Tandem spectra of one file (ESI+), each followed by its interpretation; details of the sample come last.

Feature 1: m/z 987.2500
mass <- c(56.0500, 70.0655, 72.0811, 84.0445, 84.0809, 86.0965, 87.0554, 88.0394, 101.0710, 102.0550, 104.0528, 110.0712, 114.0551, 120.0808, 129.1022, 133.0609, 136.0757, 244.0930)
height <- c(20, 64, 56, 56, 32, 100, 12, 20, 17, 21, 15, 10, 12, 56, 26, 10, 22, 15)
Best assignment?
Low-mass fragments fit 136.0757 C8H10NO+, 129.1022 C6H13N2O+, 120.0808 C8H10N+, 114.0551 C5H8NO2+, 110.0712 C5H8N3+, 102.0550 C4H8NO2+, 101.0710 C4H9N2O+, 88.0394 C3H6NO2+, 87.0554 C3H7N2O+, 86.0965 C5H12N+, 84.0809 C5H10N+, 84.0445 C4H6NO+, 72.0811 C4H10N+, 70.0655 C4H8N+, 56.0500 C3H6N+. RT = 4.7 min

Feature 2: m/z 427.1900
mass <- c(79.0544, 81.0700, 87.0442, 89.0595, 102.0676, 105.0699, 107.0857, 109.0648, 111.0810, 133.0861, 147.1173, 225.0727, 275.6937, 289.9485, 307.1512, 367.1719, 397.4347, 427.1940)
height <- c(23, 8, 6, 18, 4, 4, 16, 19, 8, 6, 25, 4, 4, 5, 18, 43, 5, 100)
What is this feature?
Low-mass fragments fit 147.1173 C11H15+, 133.0861 C6H13O3+, 111.0810 C7H11O+, 109.0648 C7H9O+, 107.0857 C8H11+, 105.0699 C8H9+, 89.0595 C4H9O2+, 87.0442 C4H7O2+, 81.0700 C6H9+, 79.0544 C6H7+. RT = 4.2 min

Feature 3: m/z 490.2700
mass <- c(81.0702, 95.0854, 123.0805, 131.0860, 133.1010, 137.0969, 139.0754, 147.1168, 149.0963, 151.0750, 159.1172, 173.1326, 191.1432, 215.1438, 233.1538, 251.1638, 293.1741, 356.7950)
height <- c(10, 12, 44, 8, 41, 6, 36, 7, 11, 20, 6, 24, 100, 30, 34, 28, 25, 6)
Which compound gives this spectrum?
Low-mass fragments fit 173.1326 C13H17+, 159.1172 C12H15+, 149.0963 C10H13O+, 147.1168 C11H15+, 133.1010 C10H13+, 131.0860 C10H11+, 123.0805 C8H11O+, 95.0854 C7H11+, 81.0702 C6H9+. Candidate ion formulas, none certain: C29H36N3O4+, score 0.47; C20H46NO8P2+, score 0.32. RT = 5.0 min

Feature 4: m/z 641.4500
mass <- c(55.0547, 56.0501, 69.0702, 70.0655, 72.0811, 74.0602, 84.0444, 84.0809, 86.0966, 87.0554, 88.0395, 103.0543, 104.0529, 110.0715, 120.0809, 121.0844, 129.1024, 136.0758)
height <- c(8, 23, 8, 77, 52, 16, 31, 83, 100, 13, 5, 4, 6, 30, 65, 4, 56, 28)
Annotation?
Low-mass fragments fit 136.0758 C8H10NO+, 129.1024 C6H13N2O+, 120.0809 C8H10N+, 110.0715 C5H8N3+, 88.0395 C3H6NO2+, 87.0554 C3H7N2O+, 86.0966 C5H12N+, 84.0809 C5H10N+, 84.0444 C4H6NO+, 74.0602 C3H8NO+, 72.0811 C4H10N+, 70.0655 C4H8N+, 69.0702 C5H9+, 56.0501 C3H6N+, 55.0547 C4H7+. RT = 4.0 min

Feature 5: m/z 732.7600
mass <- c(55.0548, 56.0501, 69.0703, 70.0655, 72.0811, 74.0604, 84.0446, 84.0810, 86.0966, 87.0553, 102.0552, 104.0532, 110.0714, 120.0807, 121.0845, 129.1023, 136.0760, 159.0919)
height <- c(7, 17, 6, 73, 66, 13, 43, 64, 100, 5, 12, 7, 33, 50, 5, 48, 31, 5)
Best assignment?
Candidate ion formulas, none certain: C49H98NO2+, score 0.86. Under C49H98NO2+: fragments: 69.0703 C5H9+, 55.0548 C4H7+. RT = 4.5 min

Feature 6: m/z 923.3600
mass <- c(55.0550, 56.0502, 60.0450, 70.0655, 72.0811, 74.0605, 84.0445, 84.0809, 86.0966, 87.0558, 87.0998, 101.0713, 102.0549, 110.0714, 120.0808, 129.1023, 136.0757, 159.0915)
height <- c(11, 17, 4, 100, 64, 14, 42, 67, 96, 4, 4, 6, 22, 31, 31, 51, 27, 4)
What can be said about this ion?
Low-mass fragments fit 136.0757 C8H10NO+, 129.1023 C6H13N2O+, 120.0808 C8H10N+, 110.0714 C5H8N3+, 102.0549 C4H8NO2+, 101.0713 C4H9N2O+, 86.0966 C5H12N+, 84.0809 C5H10N+, 84.0445 C4H6NO+, 74.0605 C3H8NO+, 72.0811 C4H10N+, 70.0655 C4H8N+. RT = 4.5 min

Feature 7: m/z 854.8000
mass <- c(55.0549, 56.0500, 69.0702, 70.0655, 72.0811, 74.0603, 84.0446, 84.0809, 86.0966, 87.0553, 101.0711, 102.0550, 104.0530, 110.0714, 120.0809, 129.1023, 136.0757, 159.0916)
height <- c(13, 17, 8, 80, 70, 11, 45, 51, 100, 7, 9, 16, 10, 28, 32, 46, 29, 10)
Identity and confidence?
Low-mass fragments fit 159.0916 C10H11N2+, 136.0757 C8H10NO+, 129.1023 C6H13N2O+, 120.0809 C8H10N+, 110.0714 C5H8N3+, 102.0550 C4H8NO2+, 101.0711 C4H9N2O+, 87.0553 C3H7N2O+, 86.0966 C5H12N+, 84.0809 C5H10N+, 84.0446 C4H6NO+, 74.0603 C3H8NO+, 72.0811 C4H10N+, 70.0655 C4H8N+, 69.0702 C5H9+, 56.0500 C3H6N+, 55.0549 C4H7+. RT = 4.6 min

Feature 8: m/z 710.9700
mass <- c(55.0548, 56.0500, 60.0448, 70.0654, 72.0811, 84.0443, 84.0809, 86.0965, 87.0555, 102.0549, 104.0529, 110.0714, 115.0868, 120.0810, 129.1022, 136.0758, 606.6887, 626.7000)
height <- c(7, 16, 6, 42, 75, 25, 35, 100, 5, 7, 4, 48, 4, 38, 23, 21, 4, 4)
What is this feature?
Low-mass fragments fit 136.0758 C8H10NO+, 129.1022 C6H13N2O+, 120.0810 C8H10N+, 110.0714 C5H8N3+, 102.0549 C4H8NO2+, 87.0555 C3H7N2O+, 86.0965 C5H12N+, 84.0809 C5H10N+, 84.0443 C4H6NO+, 72.0811 C4H10N+, 70.0654 C4H8N+, 60.0448 C2H6NO+, 56.0500 C3H6N+, 55.0548 C4H7+. RT = 5.3 min

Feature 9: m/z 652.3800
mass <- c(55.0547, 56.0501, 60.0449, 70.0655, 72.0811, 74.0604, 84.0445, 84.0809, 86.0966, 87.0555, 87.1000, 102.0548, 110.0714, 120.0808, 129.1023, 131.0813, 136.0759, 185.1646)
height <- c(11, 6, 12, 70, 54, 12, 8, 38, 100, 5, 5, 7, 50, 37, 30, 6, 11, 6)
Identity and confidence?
Low-mass fragments fit 136.0759 C8H10NO+, 131.0813 C5H11N2O2+, 129.1023 C6H13N2O+, 120.0808 C8H10N+, 110.0714 C5H8N3+, 102.0548 C4H8NO2+, 87.0555 C3H7N2O+, 86.0966 C5H12N+, 84.0809 C5H10N+, 84.0445 C4H6NO+, 74.0604 C3H8NO+, 72.0811 C4H10N+, 70.0655 C4H8N+, 60.0449 C2H6NO+, 56.0501 C3H6N+, 55.0547 C4H7+. Candidate ion formulas, none certain: C33H54N3O10+, score 0.23. RT = 4.4 min

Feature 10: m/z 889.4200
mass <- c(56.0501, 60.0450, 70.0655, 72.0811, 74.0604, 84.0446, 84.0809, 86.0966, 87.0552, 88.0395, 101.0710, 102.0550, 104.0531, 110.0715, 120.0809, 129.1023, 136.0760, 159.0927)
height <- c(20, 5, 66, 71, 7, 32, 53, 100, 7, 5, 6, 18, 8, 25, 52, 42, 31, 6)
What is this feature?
Low-mass fragments fit 136.0760 C8H10NO+, 129.1023 C6H13N2O+, 120.0809 C8H10N+, 110.0715 C5H8N3+, 102.0550 C4H8NO2+, 101.0710 C4H9N2O+, 88.0395 C3H6NO2+, 87.0552 C3H7N2O+, 86.0966 C5H12N+, 84.0809 C5H10N+, 84.0446 C4H6NO+, 74.0604 C3H8NO+, 72.0811 C4H10N+, 70.0655 C4H8N+, 56.0501 C3H6N+. RT = 5.4 min

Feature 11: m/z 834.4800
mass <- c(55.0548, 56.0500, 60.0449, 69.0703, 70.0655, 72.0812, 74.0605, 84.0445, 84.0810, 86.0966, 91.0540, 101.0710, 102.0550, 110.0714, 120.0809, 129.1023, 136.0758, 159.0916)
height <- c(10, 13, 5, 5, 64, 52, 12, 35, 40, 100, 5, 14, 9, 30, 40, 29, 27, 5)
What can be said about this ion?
Low-mass fragments fit 136.0758 C8H10NO+, 129.1023 C6H13N2O+, 120.0809 C8H10N+, 110.0714 C5H8N3+, 102.0550 C4H8NO2+, 101.0710 C4H9N2O+, 86.0966 C5H12N+, 84.0810 C5H10N+, 84.0445 C4H6NO+, 74.0605 C3H8NO+, 72.0812 C4H10N+, 70.0655 C4H8N+, 56.0500 C3H6N+, 55.0548 C4H7+. RT = 5.3 min

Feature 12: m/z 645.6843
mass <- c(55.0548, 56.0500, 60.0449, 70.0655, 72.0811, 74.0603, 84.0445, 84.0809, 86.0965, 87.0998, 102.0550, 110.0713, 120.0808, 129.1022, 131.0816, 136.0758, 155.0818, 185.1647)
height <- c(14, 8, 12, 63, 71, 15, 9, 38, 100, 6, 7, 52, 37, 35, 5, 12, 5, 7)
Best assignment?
Low-mass fragments fit 155.0818 C7H11N2O2+, 136.0758 C8H10NO+, 129.1022 C6H13N2O+, 120.0808 C8H10N+, 110.0713 C5H8N3+, 102.0550 C4H8NO2+, 86.0965 C5H12N+, 84.0809 C5H10N+, 84.0445 C4H6NO+, 74.0603 C3H8NO+, 72.0811 C4H10N+, 70.0655 C4H8N+, 60.0449 C2H6NO+, 56.0500 C3H6N+, 55.0548 C4H7+. RT = 4.4 min

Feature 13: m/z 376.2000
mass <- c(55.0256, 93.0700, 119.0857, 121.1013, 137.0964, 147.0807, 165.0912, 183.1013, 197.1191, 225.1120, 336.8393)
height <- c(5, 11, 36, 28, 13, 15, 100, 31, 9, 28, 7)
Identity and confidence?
Low-mass fragments fit 137.0964 C9H13O+, 121.1013 C9H13+, 119.0857 C9H11+, 93.0700 C7H9+. RT = 4.2 min

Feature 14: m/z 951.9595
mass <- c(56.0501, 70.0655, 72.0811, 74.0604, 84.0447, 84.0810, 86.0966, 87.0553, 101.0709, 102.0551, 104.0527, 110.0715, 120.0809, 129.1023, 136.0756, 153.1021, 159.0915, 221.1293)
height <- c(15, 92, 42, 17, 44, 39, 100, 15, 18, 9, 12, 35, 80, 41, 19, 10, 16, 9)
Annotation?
Low-mass fragments fit 159.0915 C10H11N2+, 153.1021 C8H13N2O+, 136.0756 C8H10NO+, 129.1023 C6H13N2O+, 120.0809 C8H10N+, 110.0715 C5H8N3+, 102.0551 C4H8NO2+, 101.0709 C4H9N2O+, 87.0553 C3H7N2O+, 86.0966 C5H12N+, 84.0810 C5H10N+, 84.0447 C4H6NO+, 74.0604 C3H8NO+, 72.0811 C4H10N+, 70.0655 C4H8N+, 56.0501 C3H6N+. RT = 4.5 min

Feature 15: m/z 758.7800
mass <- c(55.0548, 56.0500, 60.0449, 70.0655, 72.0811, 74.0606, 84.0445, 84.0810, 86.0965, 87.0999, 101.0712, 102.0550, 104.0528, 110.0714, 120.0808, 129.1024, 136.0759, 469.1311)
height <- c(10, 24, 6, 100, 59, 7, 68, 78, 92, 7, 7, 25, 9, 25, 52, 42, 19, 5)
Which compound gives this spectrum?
Low-mass fragments fit 136.0759 C8H10NO+, 129.1024 C6H13N2O+, 120.0808 C8H10N+, 110.0714 C5H8N3+, 102.0550 C4H8NO2+, 101.0712 C4H9N2O+, 86.0965 C5H12N+, 84.0810 C5H10N+, 84.0445 C4H6NO+, 74.0606 C3H8NO+, 72.0811 C4H10N+, 70.0655 C4H8N+, 60.0449 C2H6NO+, 56.0500 C3H6N+, 55.0548 C4H7+. RT = 4.2 min

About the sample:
Species: Mus musculus
Mass spectrometer: Q Exactive
Preparation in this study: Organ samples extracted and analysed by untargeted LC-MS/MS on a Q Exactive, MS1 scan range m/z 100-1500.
Sex: female
Material: brain
Study: ABX 3D Mouse Plates 22-28
